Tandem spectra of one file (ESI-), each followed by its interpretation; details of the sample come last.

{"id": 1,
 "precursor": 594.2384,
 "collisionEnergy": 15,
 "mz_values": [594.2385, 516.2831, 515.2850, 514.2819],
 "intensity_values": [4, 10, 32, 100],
 "ann": ["precursor", "C25H42NO10- loss of CH2S2", "", "C26H44NO7S- loss of SO3"]}
Interpretation: Tentative composition C26H44NO10S2-. Class: Steroids and steroid derivatives. (p = 0.66). Retention time: 660 s.
Ranked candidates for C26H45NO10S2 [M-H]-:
  3-Sulfocholyltaurine, CC(CCC(=O)NCCS(=O)(=O)O)C1CCC2C3C(O)CC4CC(OS(=O)(=O)O)CCC4(C)C3CC(O)C12C: 0.09
  CC(CCC(=O)NCCS(=O)(=O)O)C1CCC2C3C(OS(=O)(=O)O)C(O)C4CC(O)CCC4(C)C3CCC12C: 0.05
  CC(CCC(=O)NCCS(=O)(=O)O)C1CCC2C3C(OS(=O)(=O)O)CC4CC(O)CCC4(C)C3CC(O)C12C: 0.03
  other: 0.83

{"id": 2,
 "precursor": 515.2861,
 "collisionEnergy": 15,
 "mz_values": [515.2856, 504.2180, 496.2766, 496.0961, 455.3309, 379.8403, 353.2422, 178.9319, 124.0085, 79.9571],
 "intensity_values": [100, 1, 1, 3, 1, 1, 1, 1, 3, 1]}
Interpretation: Composition C26H44NO7S-; not identified further. What was isolated is the M+1 isotope of that ion. Retention time: 660 s.

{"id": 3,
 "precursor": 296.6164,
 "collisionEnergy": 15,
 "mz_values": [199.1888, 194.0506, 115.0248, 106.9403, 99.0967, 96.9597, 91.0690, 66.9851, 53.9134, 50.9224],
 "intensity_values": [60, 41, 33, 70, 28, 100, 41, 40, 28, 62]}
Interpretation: Likely multiply charged ion. Another ion of the same compound would help confirm this. (p = 0.90). Retention time: 661 s.

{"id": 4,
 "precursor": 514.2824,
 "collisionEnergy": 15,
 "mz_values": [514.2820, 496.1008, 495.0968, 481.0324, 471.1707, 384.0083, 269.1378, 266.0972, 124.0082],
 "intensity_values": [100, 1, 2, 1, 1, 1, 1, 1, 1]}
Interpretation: Tentative composition C26H44NO7S-. Retention time: 661 s.

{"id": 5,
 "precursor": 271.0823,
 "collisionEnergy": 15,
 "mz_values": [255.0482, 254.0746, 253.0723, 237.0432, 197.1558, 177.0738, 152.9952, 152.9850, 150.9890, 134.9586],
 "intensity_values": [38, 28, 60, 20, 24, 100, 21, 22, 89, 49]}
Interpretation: Ranked ion formulas (unconfirmed): C13H19O2S2-, score 0.44. Losses from the precursor: H2O to 253.0723. Retention time: 661 s.

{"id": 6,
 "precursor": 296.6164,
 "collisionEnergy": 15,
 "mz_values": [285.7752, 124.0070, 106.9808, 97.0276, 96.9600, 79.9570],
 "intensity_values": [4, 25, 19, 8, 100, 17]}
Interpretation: Likely inorganic or metal-containing ion. (p = 0.80). Retention time: 662 s.

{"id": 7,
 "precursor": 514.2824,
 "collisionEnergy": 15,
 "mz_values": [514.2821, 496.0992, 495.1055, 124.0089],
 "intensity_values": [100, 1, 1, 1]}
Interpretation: Composition C26H44NO7S-; not identified further. Retention time: 662 s.

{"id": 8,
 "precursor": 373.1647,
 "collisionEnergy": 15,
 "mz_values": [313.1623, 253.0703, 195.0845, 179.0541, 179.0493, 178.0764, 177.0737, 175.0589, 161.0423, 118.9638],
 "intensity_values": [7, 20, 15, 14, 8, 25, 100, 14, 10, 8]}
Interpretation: No confident match or formula. Retention time: 666 s.

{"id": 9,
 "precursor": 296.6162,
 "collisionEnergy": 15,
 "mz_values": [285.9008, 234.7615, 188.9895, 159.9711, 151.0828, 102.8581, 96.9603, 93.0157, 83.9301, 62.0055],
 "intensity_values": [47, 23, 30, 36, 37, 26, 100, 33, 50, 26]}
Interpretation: Likely inorganic or metal-containing ion. This scan alone may not settle the call. (p = 0.78). Retention time: 666 s.

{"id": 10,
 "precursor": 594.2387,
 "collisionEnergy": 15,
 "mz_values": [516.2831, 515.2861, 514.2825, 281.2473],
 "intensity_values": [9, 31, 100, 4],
 "ann": ["C25H42NO10- loss of CH2S2", "", "C26H44NO7S- loss of SO3", "C18H33O2-"]}
Interpretation: Tentative composition C26H44NO10S2-. Class: Steroids and steroid derivatives. (p = 0.66). Retention time: 666 s.
Ranked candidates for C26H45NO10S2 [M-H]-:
  3-Sulfocholyltaurine, CC(CCC(=O)NCCS(=O)(=O)O)C1CCC2C3C(O)CC4CC(OS(=O)(=O)O)CCC4(C)C3CC(O)C12C: 0.09
  CC(CCC(=O)NCCS(=O)(=O)O)C1CCC2C3C(OS(=O)(=O)O)C(O)C4CC(O)CCC4(C)C3CCC12C: 0.05
  CC(CCC(=O)NCCS(=O)(=O)O)C1CCC2C3C(OS(=O)(=O)O)CC4CC(O)CCC4(C)C3CC(O)C12C: 0.03
  other: 0.83

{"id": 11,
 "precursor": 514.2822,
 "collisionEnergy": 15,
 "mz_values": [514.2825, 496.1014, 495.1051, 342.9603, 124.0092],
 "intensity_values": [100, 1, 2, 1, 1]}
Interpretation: Composition C26H44NO7S-; not identified further. Retention time: 667 s.

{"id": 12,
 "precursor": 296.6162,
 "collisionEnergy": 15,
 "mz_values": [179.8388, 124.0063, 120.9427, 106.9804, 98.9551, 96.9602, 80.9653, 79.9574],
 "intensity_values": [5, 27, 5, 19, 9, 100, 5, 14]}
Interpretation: Likely inorganic or metal-containing ion. This scan alone may not settle the call. (p = 0.78). Retention time: 667 s.

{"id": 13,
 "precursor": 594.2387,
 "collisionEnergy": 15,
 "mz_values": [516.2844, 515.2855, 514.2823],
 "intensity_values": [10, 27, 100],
 "ann": ["", "", "C26H44NO7S- loss of SO3"]}
Interpretation: Tentative composition C26H44NO10S2-. Class: Steroids and steroid derivatives. (p = 0.66). Retention time: 667 s.
Ranked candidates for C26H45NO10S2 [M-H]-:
  3-Sulfocholyltaurine, CC(CCC(=O)NCCS(=O)(=O)O)C1CCC2C3C(O)CC4CC(OS(=O)(=O)O)CCC4(C)C3CC(O)C12C: 0.09
  CC(CCC(=O)NCCS(=O)(=O)O)C1CCC2C3C(OS(=O)(=O)O)C(O)C4CC(O)CCC4(C)C3CCC12C: 0.05
  CC(CCC(=O)NCCS(=O)(=O)O)C1CCC2C3C(OS(=O)(=O)O)CC4CC(O)CCC4(C)C3CC(O)C12C: 0.03
  other: 0.83

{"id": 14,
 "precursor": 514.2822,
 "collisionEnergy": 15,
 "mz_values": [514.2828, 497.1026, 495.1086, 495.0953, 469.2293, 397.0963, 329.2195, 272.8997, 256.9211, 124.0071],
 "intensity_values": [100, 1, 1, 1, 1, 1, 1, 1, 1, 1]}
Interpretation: Composition C26H44NO7S-; not identified further. Retention time: 668 s.

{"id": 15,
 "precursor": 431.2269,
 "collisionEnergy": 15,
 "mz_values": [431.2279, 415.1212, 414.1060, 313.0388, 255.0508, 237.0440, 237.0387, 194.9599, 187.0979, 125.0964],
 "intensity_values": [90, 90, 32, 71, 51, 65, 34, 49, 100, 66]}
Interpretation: Tentative composition C21H35O9-. This scan alone may not settle the call. Some main peaks are unassigned, so the spectrum may be mixed. Retention time: 669 s.

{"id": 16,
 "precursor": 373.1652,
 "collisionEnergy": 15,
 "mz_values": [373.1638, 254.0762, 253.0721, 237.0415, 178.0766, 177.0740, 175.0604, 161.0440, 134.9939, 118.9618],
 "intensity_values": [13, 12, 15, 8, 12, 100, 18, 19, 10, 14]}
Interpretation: Not annotated. Retention time: 670 s.

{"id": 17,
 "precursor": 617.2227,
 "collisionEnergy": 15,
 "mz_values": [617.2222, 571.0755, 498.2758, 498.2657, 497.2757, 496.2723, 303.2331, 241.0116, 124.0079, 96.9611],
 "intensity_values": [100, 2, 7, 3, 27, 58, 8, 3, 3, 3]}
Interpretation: Ranked ion formulas (unconfirmed): C33H37N4O4S2-, score 0.10. Retention time: 672 s.

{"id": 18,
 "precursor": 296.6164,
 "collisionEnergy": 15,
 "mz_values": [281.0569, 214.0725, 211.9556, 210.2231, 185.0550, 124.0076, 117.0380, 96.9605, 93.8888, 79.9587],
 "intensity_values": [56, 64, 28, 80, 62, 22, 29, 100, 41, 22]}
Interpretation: Likely inorganic or metal-containing ion. This scan alone may not settle the call. (p = 0.78). Retention time: 672 s.

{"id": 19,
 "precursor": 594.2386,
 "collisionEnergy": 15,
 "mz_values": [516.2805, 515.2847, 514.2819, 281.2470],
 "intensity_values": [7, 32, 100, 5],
 "ann": ["C25H42NO10- loss of CH2S2", "", "C26H44NO7S- loss of SO3", "C18H33O2-"]}
Interpretation: Tentative composition C26H44NO10S2-. Class: Steroids and steroid derivatives. (p = 0.66). Retention time: 672 s.
Ranked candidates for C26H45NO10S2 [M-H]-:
  3-Sulfocholyltaurine, CC(CCC(=O)NCCS(=O)(=O)O)C1CCC2C3C(O)CC4CC(OS(=O)(=O)O)CCC4(C)C3CC(O)C12C: 0.09
  CC(CCC(=O)NCCS(=O)(=O)O)C1CCC2C3C(OS(=O)(=O)O)C(O)C4CC(O)CCC4(C)C3CCC12C: 0.05
  CC(CCC(=O)NCCS(=O)(=O)O)C1CCC2C3C(OS(=O)(=O)O)CC4CC(O)CCC4(C)C3CC(O)C12C: 0.03
  other: 0.83

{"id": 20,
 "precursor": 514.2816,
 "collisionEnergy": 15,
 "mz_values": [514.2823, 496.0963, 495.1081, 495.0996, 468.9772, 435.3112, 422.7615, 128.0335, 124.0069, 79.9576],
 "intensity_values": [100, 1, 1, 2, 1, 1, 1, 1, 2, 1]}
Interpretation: Tentative composition C26H44NO7S-. Retention time: 673 s.

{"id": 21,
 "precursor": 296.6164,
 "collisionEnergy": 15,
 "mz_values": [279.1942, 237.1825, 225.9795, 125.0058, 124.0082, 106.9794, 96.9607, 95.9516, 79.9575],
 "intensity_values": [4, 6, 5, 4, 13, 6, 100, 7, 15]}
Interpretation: Likely inorganic or metal-containing ion. This scan alone may not settle the call. (p = 0.78). Retention time: 673 s.

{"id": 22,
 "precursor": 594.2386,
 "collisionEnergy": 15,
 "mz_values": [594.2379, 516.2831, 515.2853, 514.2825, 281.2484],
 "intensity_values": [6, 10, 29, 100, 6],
 "ann": ["precursor", "C25H42NO10- loss of CH2S2", "", "C26H44NO7S- loss of SO3", "C18H33O2-"]}
Interpretation: Tentative composition C26H44NO10S2-. Class: Steroids and steroid derivatives. (p = 0.66). Retention time: 673 s.
Ranked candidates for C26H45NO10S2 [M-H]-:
  3-Sulfocholyltaurine, CC(CCC(=O)NCCS(=O)(=O)O)C1CCC2C3C(O)CC4CC(OS(=O)(=O)O)CCC4(C)C3CC(O)C12C: 0.09
  CC(CCC(=O)NCCS(=O)(=O)O)C1CCC2C3C(OS(=O)(=O)O)C(O)C4CC(O)CCC4(C)C3CCC12C: 0.05
  CC(CCC(=O)NCCS(=O)(=O)O)C1CCC2C3C(OS(=O)(=O)O)CC4CC(O)CCC4(C)C3CC(O)C12C: 0.03
  other: 0.83

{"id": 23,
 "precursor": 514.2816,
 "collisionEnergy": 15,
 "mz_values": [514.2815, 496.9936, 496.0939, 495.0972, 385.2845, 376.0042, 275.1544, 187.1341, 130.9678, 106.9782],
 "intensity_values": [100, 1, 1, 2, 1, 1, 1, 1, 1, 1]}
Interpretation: Tentative composition C26H44NO7S-. Retention time: 674 s.

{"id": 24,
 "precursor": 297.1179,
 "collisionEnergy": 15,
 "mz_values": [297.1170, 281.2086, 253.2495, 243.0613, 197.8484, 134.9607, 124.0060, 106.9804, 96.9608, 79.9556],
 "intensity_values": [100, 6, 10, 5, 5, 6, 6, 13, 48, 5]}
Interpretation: Unassigned. The spectrum may be mixed. Retention time: 675 s.

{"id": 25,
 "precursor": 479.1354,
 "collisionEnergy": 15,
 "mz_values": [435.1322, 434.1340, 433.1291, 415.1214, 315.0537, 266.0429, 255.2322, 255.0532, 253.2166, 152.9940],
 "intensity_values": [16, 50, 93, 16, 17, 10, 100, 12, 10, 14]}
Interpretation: Losses from the precursor: CH2O2 + H2O to 415.1214. Retention time: 676 s.

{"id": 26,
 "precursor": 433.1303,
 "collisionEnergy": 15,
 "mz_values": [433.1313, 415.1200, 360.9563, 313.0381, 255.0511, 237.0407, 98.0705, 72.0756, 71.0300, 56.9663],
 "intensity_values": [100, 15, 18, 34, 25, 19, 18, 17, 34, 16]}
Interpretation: Losses from the precursor: H2O to 415.1200. Retention time: 676 s.

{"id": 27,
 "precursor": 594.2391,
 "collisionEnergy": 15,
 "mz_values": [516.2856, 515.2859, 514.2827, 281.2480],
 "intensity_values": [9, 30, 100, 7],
 "ann": ["", "", "C26H44NO7S- loss of SO3", "C18H33O2-"]}
Interpretation: Tentative composition C26H44NO10S2-. Class: Steroids and steroid derivatives. (p = 0.66). Retention time: 680 s.
Ranked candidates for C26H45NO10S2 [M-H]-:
  3-Sulfocholyltaurine, CC(CCC(=O)NCCS(=O)(=O)O)C1CCC2C3C(O)CC4CC(OS(=O)(=O)O)CCC4(C)C3CC(O)C12C: 0.09
  CC(CCC(=O)NCCS(=O)(=O)O)C1CCC2C3C(OS(=O)(=O)O)C(O)C4CC(O)CCC4(C)C3CCC12C: 0.05
  CC(CCC(=O)NCCS(=O)(=O)O)C1CCC2C3C(OS(=O)(=O)O)CC4CC(O)CCC4(C)C3CC(O)C12C: 0.03
  other: 0.83

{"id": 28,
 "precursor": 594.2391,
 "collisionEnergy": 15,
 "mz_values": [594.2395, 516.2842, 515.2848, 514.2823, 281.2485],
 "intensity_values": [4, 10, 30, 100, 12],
 "ann": ["precursor", "", "", "C26H44NO7S- loss of SO3", "C18H33O2-"]}
Interpretation: Tentative composition C26H44NO10S2-. Class: Steroids and steroid derivatives. (p = 0.66). Retention time: 681 s.
Ranked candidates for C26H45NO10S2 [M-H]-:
  3-Sulfocholyltaurine, CC(CCC(=O)NCCS(=O)(=O)O)C1CCC2C3C(O)CC4CC(OS(=O)(=O)O)CCC4(C)C3CC(O)C12C: 0.09
  CC(CCC(=O)NCCS(=O)(=O)O)C1CCC2C3C(OS(=O)(=O)O)C(O)C4CC(O)CCC4(C)C3CCC12C: 0.05
  CC(CCC(=O)NCCS(=O)(=O)O)C1CCC2C3C(OS(=O)(=O)O)CC4CC(O)CCC4(C)C3CC(O)C12C: 0.03
  other: 0.83

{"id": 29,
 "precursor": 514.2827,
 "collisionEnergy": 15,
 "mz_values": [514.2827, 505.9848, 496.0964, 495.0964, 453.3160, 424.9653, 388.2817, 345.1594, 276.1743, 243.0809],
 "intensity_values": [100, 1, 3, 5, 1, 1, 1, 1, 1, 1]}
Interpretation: Tentative composition C26H44NO7S-. This scan alone may not settle the call. Retention time: 682 s.

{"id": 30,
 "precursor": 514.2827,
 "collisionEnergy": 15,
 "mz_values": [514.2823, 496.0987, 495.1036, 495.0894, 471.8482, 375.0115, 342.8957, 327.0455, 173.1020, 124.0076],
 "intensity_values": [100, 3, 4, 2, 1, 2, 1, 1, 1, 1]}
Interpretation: Tentative composition C26H44NO7S-. Retention time: 683 s.

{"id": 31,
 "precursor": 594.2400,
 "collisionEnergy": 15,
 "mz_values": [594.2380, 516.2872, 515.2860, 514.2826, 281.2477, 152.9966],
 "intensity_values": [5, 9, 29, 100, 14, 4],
 "ann": ["precursor", "", "", "C26H44NO7S- loss of SO3", "C18H33O2-", ""]}
Interpretation: Tentative composition C26H44NO10S2-. Class: Steroids and steroid derivatives. (p = 0.66). Retention time: 686 s.
Ranked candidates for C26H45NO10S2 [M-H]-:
  3-Sulfocholyltaurine, CC(CCC(=O)NCCS(=O)(=O)O)C1CCC2C3C(O)CC4CC(OS(=O)(=O)O)CCC4(C)C3CC(O)C12C: 0.09
  CC(CCC(=O)NCCS(=O)(=O)O)C1CCC2C3C(OS(=O)(=O)O)C(O)C4CC(O)CCC4(C)C3CCC12C: 0.05
  CC(CCC(=O)NCCS(=O)(=O)O)C1CCC2C3C(OS(=O)(=O)O)CC4CC(O)CCC4(C)C3CC(O)C12C: 0.03
  other: 0.83

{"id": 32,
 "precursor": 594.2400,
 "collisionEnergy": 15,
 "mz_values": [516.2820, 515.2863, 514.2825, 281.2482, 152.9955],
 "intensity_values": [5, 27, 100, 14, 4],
 "ann": ["C25H42NO10- loss of CH2S2", "", "C26H44NO7S- loss of SO3", "C18H33O2-", ""]}
Interpretation: Tentative composition C26H44NO10S2-. Class: Steroids and steroid derivatives. (p = 0.66). Retention time: 687 s.
Ranked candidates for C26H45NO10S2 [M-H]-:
  3-Sulfocholyltaurine, CC(CCC(=O)NCCS(=O)(=O)O)C1CCC2C3C(O)CC4CC(OS(=O)(=O)O)CCC4(C)C3CC(O)C12C: 0.09
  CC(CCC(=O)NCCS(=O)(=O)O)C1CCC2C3C(OS(=O)(=O)O)C(O)C4CC(O)CCC4(C)C3CCC12C: 0.05
  CC(CCC(=O)NCCS(=O)(=O)O)C1CCC2C3C(OS(=O)(=O)O)CC4CC(O)CCC4(C)C3CC(O)C12C: 0.03
  other: 0.83

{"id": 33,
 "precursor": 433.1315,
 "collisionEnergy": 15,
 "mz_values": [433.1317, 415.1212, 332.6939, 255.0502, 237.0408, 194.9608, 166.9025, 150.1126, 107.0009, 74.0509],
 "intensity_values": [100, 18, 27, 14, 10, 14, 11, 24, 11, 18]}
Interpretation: Losses from the precursor: H2O to 415.1212. Retention time: 688 s.

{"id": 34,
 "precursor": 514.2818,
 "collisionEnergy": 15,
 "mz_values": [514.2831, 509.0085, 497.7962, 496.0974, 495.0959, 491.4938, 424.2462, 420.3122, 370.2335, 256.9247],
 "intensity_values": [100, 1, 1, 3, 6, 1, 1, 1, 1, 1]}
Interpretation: Tentative composition C26H44NO7S-. Retention time: 688 s.

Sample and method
MS platform: Waters SYNAPT G2-S
